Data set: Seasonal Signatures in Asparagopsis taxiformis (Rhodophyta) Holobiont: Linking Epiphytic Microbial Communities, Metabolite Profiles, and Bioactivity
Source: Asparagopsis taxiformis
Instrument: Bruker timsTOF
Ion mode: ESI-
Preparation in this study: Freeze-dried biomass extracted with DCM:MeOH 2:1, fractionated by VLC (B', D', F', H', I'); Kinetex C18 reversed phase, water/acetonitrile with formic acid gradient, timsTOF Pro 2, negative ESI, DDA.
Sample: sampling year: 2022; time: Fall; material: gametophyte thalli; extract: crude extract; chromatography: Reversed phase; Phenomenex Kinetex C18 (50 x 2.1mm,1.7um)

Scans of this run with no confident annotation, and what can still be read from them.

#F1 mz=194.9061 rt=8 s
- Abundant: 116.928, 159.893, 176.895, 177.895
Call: Reads as inorganic or metal-containing ion.

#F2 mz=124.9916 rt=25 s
- Abundant: 106.981 [C2H3O3S- (H2O lost)], 107.979, 124.993 [C2H5O4S- (precursor)]
Call: Likely formula C2H6O4S ([M-H]-, ion C2H5O4S-). A better scan would help confirm this.
Possible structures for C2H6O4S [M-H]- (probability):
Isethionic acid, O=S(=O)(O)CCO: 0.44
1-sulfanylethane-1,1,2,2-tetrol, OC(O)C(O)(O)S: 0.07
2-sulfanylethane-1,1,1,2-tetrol, OC(S)C(O)(O)O: 0.04
none of these: 0.45

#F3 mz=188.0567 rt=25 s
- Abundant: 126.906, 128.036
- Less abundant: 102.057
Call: Ion formula C7H10NO5-; adduct and structure open. Some main peaks are unassigned, so the spectrum may be mixed.

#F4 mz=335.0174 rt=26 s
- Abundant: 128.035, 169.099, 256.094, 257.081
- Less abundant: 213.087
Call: Formula: undetermined. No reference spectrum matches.

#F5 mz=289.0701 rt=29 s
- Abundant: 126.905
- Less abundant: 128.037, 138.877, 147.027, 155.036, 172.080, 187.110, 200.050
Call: Ion formula C9H18ClO8-; adduct and structure open. Another ion of the same compound would help confirm this. Some main peaks are unassigned, so the spectrum may be mixed.

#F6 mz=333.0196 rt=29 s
- Abundant: 126.904 [BrO3-], 130.086, 136.876
Call: Tentative composition C9H18BrO8-. A better scan would help confirm this.

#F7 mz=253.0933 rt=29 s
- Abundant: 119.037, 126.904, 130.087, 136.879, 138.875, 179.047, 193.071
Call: Ion formula C9H17O8-; adduct and structure open. Some main peaks are unassigned, so the spectrum may be mixed.

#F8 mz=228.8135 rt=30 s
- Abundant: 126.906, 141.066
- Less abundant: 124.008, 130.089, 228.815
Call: Reads as inorganic or metal-containing ion. A better scan would help confirm this.
